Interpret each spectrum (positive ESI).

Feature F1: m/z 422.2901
95.0858 (35), 145.1009 (39), 147.1166 (40), 159.1166 (69, C12H15+), 185.1322 (43, C14H17+), 195.1166 (78, C15H15+), 197.1322 (62, C15H17+), 199.1478 (48, C15H19+), 209.1323 (55, C16H17+), 211.1478 (48, C16H19+), 223.1477 (55, C17H19+ loss of C7H21NO5), 243.1375 (101), 269.1532 (61), 305.2258 (345, C23H29+ loss of CH11NO5), 309.1850 (63, C21H25O2+ loss of C3H15NO3), 323.2364 (423, C23H31O+ loss of CH9NO4), 333.2206 (170, C24H29O+ loss of H11NO4), 341.2471 (44, C23H33O2+ loss of CH7NO3), 351.2314 (999, C24H31O2+ loss of H9NO3), 369.2419 (826, C24H33O3+ loss of 2 H2O + NH3), 387.2523 (722, C24H35O4+ loss of H2O + NH3), 405.2630 (164, C24H37O5+ loss of NH3)
Annotation?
[M+NH4]+ of C24H36O5; a weak lead is 3a-7,12-diketo-cholanic-acid, CC(CCC(=O)O)C1CCC2C3C(=O)CC4CC(O)CCC4(C)C3CC(=O)C12C or something close to it. Estimated probability 0.69. Eluted at 321 s.
Candidates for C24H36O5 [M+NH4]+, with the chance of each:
- 46% 3a-7,12-diketo-cholanic-acid, CC(CCC(=O)O)C1CCC2C3C(=O)CC4CC(O)CCC4(C)C3CC(=O)C12C
- 54% not listed

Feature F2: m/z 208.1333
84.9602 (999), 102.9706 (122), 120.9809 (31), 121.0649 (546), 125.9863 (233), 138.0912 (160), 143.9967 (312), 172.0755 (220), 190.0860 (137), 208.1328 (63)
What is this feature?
Ion formula C12H18NO2+; adduct and structure open. Some main peaks are unassigned, so the spectrum may be mixed. Eluted at 304 s.

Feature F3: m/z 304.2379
111.0443 (51), 144.0806 (999, C10H10N+ loss of C8H20N2O), 161.1071 (60, C10H13N2+ loss of C8H17NO), 208.8830 (99), 214.1225 (80), 226.8931 (140), 231.1489 (633, C14H19N2O+ loss of C4H11N), 280.8672 (38)
Identity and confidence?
[M+NH4]+ of C18H26N2O; a weak lead is tryptamine-C8:0, CCCCCCCC(=O)NCCc1c[nH]c2ccccc12 or something close to it. Estimated probability 0.66. Eluted at 310 s.
Candidates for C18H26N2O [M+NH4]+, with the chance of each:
- 46% tryptamine-C8:0, CCCCCCCC(=O)NCCc1c[nH]c2ccccc12
- 54% not listed

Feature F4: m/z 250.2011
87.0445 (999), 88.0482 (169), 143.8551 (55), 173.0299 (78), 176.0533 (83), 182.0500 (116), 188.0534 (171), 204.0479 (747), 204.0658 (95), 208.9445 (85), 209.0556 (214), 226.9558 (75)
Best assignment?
Best ion formula, uncertain: C12H28NO4+. Some main peaks are unassigned, so the spectrum may be mixed. Eluted at 321 s.

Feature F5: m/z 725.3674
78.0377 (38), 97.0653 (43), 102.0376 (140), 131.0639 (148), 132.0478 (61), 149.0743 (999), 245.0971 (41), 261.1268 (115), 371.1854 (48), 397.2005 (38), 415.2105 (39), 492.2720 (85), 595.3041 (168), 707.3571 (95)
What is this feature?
Formula candidates: C36H57N2O11S+ (98% of fragment height). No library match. Eluted at 320 s.

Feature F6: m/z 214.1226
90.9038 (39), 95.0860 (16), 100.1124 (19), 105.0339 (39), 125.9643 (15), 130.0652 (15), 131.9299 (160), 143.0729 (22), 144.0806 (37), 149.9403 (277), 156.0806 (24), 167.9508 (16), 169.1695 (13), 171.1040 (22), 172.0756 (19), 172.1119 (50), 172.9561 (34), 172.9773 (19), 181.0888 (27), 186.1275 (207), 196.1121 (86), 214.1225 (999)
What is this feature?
Ion formula C14H16NO+; adduct and structure open. May be an in-source fragment. Eluted at 319 s.

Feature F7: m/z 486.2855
79.0548 (517, C6H7+), 81.0340 (827, C5H5O+), 81.0704 (325, C6H9+), 84.0813 (335, C5H10N+), 91.0546 (490, C7H7+), 93.0704 (519, C7H9+), 95.0496 (527, C6H7O+), 105.0702 (754, C8H9+), 107.0495 (999, C7H7O+), 107.0858 (616, C8H11+), 117.0700 (323, C9H9+), 119.0857 (512, C9H11+), 131.0856 (610, C10H11+), 133.0648 (405, C9H9O+), 135.0804 (512, C9H11O+), 143.0854 (389, C11H11+), 145.0648 (464, C10H9O+), 145.1012 (427, C11H13+), 147.0803 (477, C10H11O+), 147.1167 (342, C11H15+), 159.0802 (394, C11H11O+), 486.2822 (436, precursor)
Which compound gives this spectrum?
Ion C28H40NO6+, likely [M+H]+ of C28H39NO6; structure open. Estimated probability 0.78. Eluted at 304 s.

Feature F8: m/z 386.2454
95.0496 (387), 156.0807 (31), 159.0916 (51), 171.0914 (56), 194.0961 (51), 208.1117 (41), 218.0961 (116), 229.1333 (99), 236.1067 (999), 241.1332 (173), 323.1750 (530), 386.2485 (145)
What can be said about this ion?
By mass alone: 171.0914 C11H11N2+, 159.0916 C10H11N2+, 95.0496 C6H7O+. No confident formula. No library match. Eluted at 332 s.

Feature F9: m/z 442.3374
99.0807 (45, C6H11O+), 101.0964 (32), 115.0756 (95, C6H11O2+), 117.0912 (999, C6H13O2+), 175.1328 (420, C9H19O3+), 233.1742 (147, C12H25O4+), 251.1855 (36), 425.3106 (172, C21H45O8+ loss of NH3), 442.3314 (37)
Identity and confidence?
[M+NH4]+ of C21H44O8, probably PPG (7), CC(O)COC(C)COC(C)COC(C)COC(C)COC(C)COC(C)CO. Likely class: Organooxygen compounds. Estimated probability 0.76. Eluted at 304 s.
Candidates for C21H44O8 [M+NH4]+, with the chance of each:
- 76% PPG (7), CC(O)COC(C)COC(C)COC(C)COC(C)COC(C)COC(C)CO
- 4% CC(O)COCC(C)OCC(C)OCC(C)OCC(C)OCC(C)OCC(C)O
- 20% not listed

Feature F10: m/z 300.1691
130.0650 (136, C9H8N+ loss of C8H14N2O2), 144.0807 (151, C10H10N+ loss of C7H12N2O2), 145.0843 (133), 147.0553 (275, C8H7N2O+ loss of C9H15NO), 197.8907 (44), 213.0898 (89), 213.1037 (72, C13H13N2O+ loss of C4H9NO), 215.9018 (32), 216.1130 (999, C12H14N3O+ loss of C5H8O), 230.1173 (80, C14H16NO2+ loss of C3H6N2), 232.1528 (117), 237.1482 (331, C12H19N3O2+•), 253.8800 (86), 258.1475 (60), 276.8966 (31), 282.1857 (36), 283.2053 (33), 300.1709 (856, precursor)
Identity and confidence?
Ion C17H22N3O2+, likely [M+H]+ of C17H21N3O2; structure open. A better scan would help confirm this. Estimated probability 0.73. Eluted at 309 s.

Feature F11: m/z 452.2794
95.0496 (324, C6H7O+), 105.0702 (362, C8H9+), 112.0759 (411, C6H10NO+), 122.0601 (964, C7H8NO+), 131.0855 (386, C10H11+), 133.1010 (311, C10H13+), 143.0853 (365, C11H11+), 144.0807 (999, C10H10N+), 145.1010 (285, C11H13+), 157.1010 (315, C12H13+), 169.1010 (313, C13H13+), 171.1168 (297, C13H15+), 183.1167 (389, C14H15+), 202.1226 (283, C13H16NO+), 214.1224 (477, C14H16NO+), 221.1323 (303, C17H17+), 228.1381 (290, C15H18NO+), 231.1490 (472), 242.1535 (317, C16H20NO+), 416.2578 (353, C28H34NO2+ loss of 2 H2O), 434.2687 (402, C28H36NO3+ loss of H2O), 452.2800 (762, precursor)
Annotation?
Best ion formula, uncertain: C28H38NO4+. Estimated probability 0.83. Eluted at 309 s.

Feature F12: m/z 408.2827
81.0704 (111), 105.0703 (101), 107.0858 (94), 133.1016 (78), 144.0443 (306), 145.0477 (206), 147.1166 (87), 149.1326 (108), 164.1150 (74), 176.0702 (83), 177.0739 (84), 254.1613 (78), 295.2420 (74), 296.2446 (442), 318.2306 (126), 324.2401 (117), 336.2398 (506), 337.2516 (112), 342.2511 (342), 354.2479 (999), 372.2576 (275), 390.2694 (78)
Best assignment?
By mass alone: 149.1326 C11H17+, 147.1166 C11H15+, 133.1016 C10H13+, 107.0858 C8H11+, 105.0703 C8H9+, 81.0704 C6H9+. No confident formula. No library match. Eluted at 323 s.

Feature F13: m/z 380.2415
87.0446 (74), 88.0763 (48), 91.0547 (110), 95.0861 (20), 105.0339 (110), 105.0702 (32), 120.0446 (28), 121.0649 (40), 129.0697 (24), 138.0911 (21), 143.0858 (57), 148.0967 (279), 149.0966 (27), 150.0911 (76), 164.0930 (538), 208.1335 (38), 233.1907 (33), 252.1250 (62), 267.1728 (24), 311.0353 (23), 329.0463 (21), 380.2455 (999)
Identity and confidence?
By mass alone: 149.0966 C10H13O+, 148.0967 C6H14NO3+, 143.0858 C11H11+, 105.0702 C8H9+, 91.0547 C7H7+, 88.0763 C4H10NO+, 87.0446 C4H7O2+. Possible markers: 91.0547 (benzyl or tropylium). No confident formula. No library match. Eluted at 326 s.

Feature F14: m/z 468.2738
79.0548 (94, C6H7+), 81.0704 (85, C6H9+), 91.0546 (116, C7H7+), 93.0703 (116, C7H9+), 95.0496 (83, C6H7O+), 105.0702 (177, C8H9+), 107.0495 (113, C7H7O+), 107.0858 (103, C8H11+), 117.0700 (112, C9H9+), 119.0857 (198, C9H11+), 131.0856 (172, C10H11+), 133.1012 (83, C10H13+), 135.0806 (91, C9H11O+), 143.0855 (149, C11H11+), 145.1011 (245, C11H13+), 147.0802 (156, C10H11O+), 157.1011 (101, C12H13+), 159.1165 (87, C12H15+), 169.1009 (76, C13H13+), 171.1167 (98, C13H15+), 427.2452 (999), 468.2736 (234, precursor)
Annotation?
Ion formula C28H38NO5+; adduct and structure open. Estimated probability 0.99. Eluted at 327 s.
Candidates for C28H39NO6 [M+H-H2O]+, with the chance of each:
- 10% Dracolactam B, CC1=CC=CC2OC(CC2O)C(O)C(O)C(C)C=CC=CC=CC(=O)NC(C)CC(O)C=CC=C1
- 90% not listed

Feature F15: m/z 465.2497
81.0705 (138, C6H9+), 93.0703 (91, C7H9+), 95.0861 (198, C7H11+), 105.0700 (106, C8H9+), 107.0859 (172, C8H11+), 119.0856 (83, C9H11+), 121.1015 (159, C9H13+), 133.1012 (88, C10H13+), 147.1164 (130, C11H15+), 159.1171 (121, C12H15+), 163.1115 (117, C11H15O+), 177.1275 (107, C12H17O+), 193.0493 (123, C10H9O4+), 219.0647 (87, C12H11O4+), 233.0805 (109, C13H13O4+), 245.0806 (99, C14H13O4+), 273.1115 (94, C16H17O4+ loss of C9H20O4), 371.1853 (354, C22H27O5+ loss of C3H10O3), 379.1890 (192, C24H27O4+ loss of CH10O4), 389.1948 (190, C22H29O6+ loss of C3H8O2), 397.2009 (759, C24H29O5+ loss of CH8O3), 415.2112 (999, C24H31O6+ loss of CH6O2)
Identity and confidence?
Ion C25H37O8+, likely [M+H]+ of C25H36O8; structure open. Estimated probability 0.89. Eluted at 321 s.

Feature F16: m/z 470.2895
79.0548 (569, C6H7+), 81.0704 (401, C6H9+), 84.0812 (465, C5H10N+), 91.0546 (561, C7H7+), 93.0703 (603, C7H9+), 95.0495 (371, C6H7O+), 105.0701 (939, C8H9+), 107.0494 (489, C7H7O+), 107.0858 (686, C8H11+), 117.0700 (384, C9H9+), 119.0856 (663, C9H11+), 129.0699 (354, C10H9+), 131.0855 (999, C10H11+), 133.1012 (433, C10H13+), 135.0803 (425, C9H11O+), 143.0854 (699, C11H11+), 145.1010 (651, C11H13+), 155.0853 (361, C12H11+), 157.1010 (547, C12H13+), 169.1010 (403, C13H13+), 171.1166 (464, C13H15+), 173.1323 (460, C13H17+)
Identity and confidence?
[M+H]+ of C28H39NO5; a weak lead is CC1=CC=CC=CC(O)CC(O)C(O)C(O)C(C)C=CC=CC=CC(=O)NC(C)CC=CC=C1 or something close to it. Estimated probability 0.50. Eluted at 318 s.

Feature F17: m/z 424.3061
101.0601 (40), 145.1009 (71, C11H13+), 147.1163 (42, C11H15+), 157.1008 (40), 197.1325 (100, C15H17+), 211.1476 (43, C16H19+), 213.1640 (68, C16H21+), 225.1635 (39), 227.1428 (41, C16H19O+ loss of C8H23NO4), 231.1740 (40, C16H23O+ loss of C8H19NO4), 243.1378 (199), 245.1529 (90), 257.1527 (49), 271.1689 (73), 307.2415 (189, C23H31+ loss of CH11NO5), 317.2275 (54), 325.2526 (171, C23H33O+ loss of CH9NO4), 335.2366 (200, C24H31O+ loss of H11NO4), 353.2471 (999, C24H33O2+ loss of H9NO3), 371.2576 (792, C24H35O3+ loss of 2 H2O + NH3), 389.2678 (487, C24H37O4+ loss of H2O + NH3), 407.2783 (157, C24H39O5+ loss of NH3)
What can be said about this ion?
Likely 3-alpha-7-beta-12-keto, CC(CCC(=O)O)C1CCC2C3C(O)CC4CC(O)CCC4(C)C3CC(=O)C12C or a close isomer (C24H38O5, [M+NH4]+). Likely class: Steroids and steroid derivatives. Estimated probability 0.82. Eluted at 309 s.
Candidates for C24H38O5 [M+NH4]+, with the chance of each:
- 45% 3-alpha-7-beta-12-keto, CC(CCC(=O)O)C1CCC2C3C(O)CC4CC(O)CCC4(C)C3CC(=O)C12C
- 5% CC(CCC(=O)O)C1CCC2C3C(=O)C(O)C4CC(O)CCC4(C)C3CCC12C
- 4% 3alpha,12beta-Dihydroxy-11-oxo-5beta-cholan-24-oic Acid, CC(CCC(=O)O)C1CCC2C3CCC4CC(O)CCC4(C)C3C(=O)C(O)C12C
- 3% CC(CCC(=O)O)C1CCC2C3OC(=O)CC4CC(O)CCC4(C)C3CCC12C
- 3% CC(CCC(=O)O)C1CC(=O)C2C3CCC4CC(O)CCC4(C)C3CC(O)C12C
- 40% not listed

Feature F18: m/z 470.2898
79.0548 (617, C6H7+), 81.0704 (400, C6H9+), 84.0813 (458, C5H10N+), 91.0546 (577, C7H7+), 93.0703 (565, C7H9+), 95.0495 (357, C6H7O+), 105.0701 (863, C8H9+), 107.0494 (422, C7H7O+), 107.0857 (712, C8H11+), 117.0700 (371, C9H9+), 119.0856 (624, C9H11+), 129.0698 (368, C10H9+), 131.0855 (999, C10H11+), 133.1011 (365, C10H13+), 135.0804 (381, C9H11O+), 143.0854 (694, C11H11+), 145.1010 (724, C11H13+), 147.0802 (379, C10H11O+), 157.1010 (526, C12H13+), 169.1010 (370, C13H13+), 171.1166 (424, C13H15+), 173.1323 (451, C13H17+)
Identity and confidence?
[M+H]+ of C28H39NO5; a weak lead is CC1=CC=CC=CC(O)CC(O)C(O)C(O)C(C)C=CC=CC=CC(=O)NC(C)CC=CC=C1 or something close to it. Estimated probability 0.50. Eluted at 324 s.

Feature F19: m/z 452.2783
79.0548 (158, C6H7+), 81.0704 (122, C6H9+), 87.0445 (196, C4H7O2+), 91.0547 (178, C7H7+), 93.0703 (157, C7H9+), 105.0702 (294, C8H9+), 107.0494 (116, C7H7O+), 107.0858 (182, C8H11+), 117.0700 (126, C9H9+), 119.0856 (181, C9H11+), 129.0699 (117, C10H9+), 131.0855 (256, C10H11+), 133.1011 (125, C10H13+), 143.0853 (231, C11H11+), 144.0807 (947, C10H10N+), 145.1011 (187, C11H13+), 157.1010 (164, C12H13+), 159.1167 (114, C12H15+), 169.1009 (115, C13H13+), 171.1165 (135, C13H15+), 199.1479 (118, C15H19+), 231.1489 (999)
Best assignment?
Best ion formula, uncertain: C28H38NO4+. A better scan would help confirm this. Estimated probability 0.88. Eluted at 317 s.

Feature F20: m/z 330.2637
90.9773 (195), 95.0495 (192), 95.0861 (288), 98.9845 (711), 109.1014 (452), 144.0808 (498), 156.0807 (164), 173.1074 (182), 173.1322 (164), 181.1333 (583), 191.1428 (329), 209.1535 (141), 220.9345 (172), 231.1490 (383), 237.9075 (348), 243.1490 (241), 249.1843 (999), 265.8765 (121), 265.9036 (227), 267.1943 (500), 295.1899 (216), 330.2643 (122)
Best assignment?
Ion formula C18H36NO4+; adduct and structure open. Some main peaks are unassigned, so the spectrum may be mixed. Eluted at 307 s.

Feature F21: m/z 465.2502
81.0704 (175, C6H9+), 95.0858 (196, C7H11+), 107.0857 (188, C8H11+), 121.1014 (167, C9H13+), 133.1009 (157, C10H13+), 145.0841 (111), 146.0872 (133), 147.1165 (108, C11H15+), 149.1326 (119, C11H17+), 159.1166 (121, C12H15+), 193.0493 (141, C10H9O4+), 205.0493 (141, C11H9O4+), 219.0647 (129, C12H11O4+), 233.0802 (151, C13H13O4+), 247.0970 (144, C14H15O4+), 289.1066 (144, C16H17O5+ loss of C9H20O3), 290.0552 (415), 353.1779 (146), 371.1844 (250, C22H27O5+ loss of C3H10O3), 379.1900 (459, C24H27O4+ loss of CH10O4), 397.2005 (999, C24H29O5+ loss of CH8O3), 415.2115 (189, C24H31O6+ loss of CH6O2)
What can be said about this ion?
Ion C25H37O8+, likely [M+H]+ of C25H36O8; structure open. Estimated probability 0.89. Eluted at 310 s.

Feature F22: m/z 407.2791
131.0854 (65, C10H11+), 144.0443 (724), 145.1013 (100, C11H13+), 147.1168 (87, C11H15+), 158.0599 (69), 159.1170 (83, C12H15+), 162.0548 (75), 176.0704 (292), 197.1322 (176, C15H17+), 199.1480 (98, C15H19+), 211.1480 (76, C16H19+ loss of C8H20O5), 213.1638 (212, C16H21+ loss of C8H18O5), 243.1376 (213), 245.1534 (67, C16H21O2+ loss of C8H18O3), 307.2416 (473, C23H31+ loss of CH8O5), 317.2254 (71, C24H29+ loss of H10O5), 325.2523 (332, C23H33O+ loss of CH6O4), 335.2369 (258, C24H31O+ loss of H8O4), 336.2391 (75), 353.2469 (999, C24H33O2+ loss of 3 H2O), 371.2569 (331, C24H35O3+ loss of 2 H2O), 389.2677 (222, C24H37O4+ loss of H2O)
Identity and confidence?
[M+H]+ of C24H38O5, probably 3-alpha-7-beta-12-keto, CC(CCC(=O)O)C1CCC2C3C(O)CC4CC(O)CCC4(C)C3CC(=O)C12C. Likely class: Steroids and steroid derivatives. Estimated probability 0.72. Eluted at 303 s.
Candidates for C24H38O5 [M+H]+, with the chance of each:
- 72% 3-alpha-7-beta-12-keto, CC(CCC(=O)O)C1CCC2C3C(O)CC4CC(O)CCC4(C)C3CC(=O)C12C
- 28% not listed

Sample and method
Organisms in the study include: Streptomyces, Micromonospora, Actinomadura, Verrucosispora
Mass spectrometer: Q Exactive
Study design: Marine actinomycete strains isolated from sediments were cultured under identical conditions and their ethyl acetate crude extracts profiled by untargeted LC-MS/MS. The study compares metabolite profiles across strains and genera to assess the influence of taxonomy.
Medium: medium A1
Method: Q Exactive, C18, positive mode
Material: bacterial culture crude extract
Time: 7 days
Extract: ethyl acetate
Strain: PTE-025
Study: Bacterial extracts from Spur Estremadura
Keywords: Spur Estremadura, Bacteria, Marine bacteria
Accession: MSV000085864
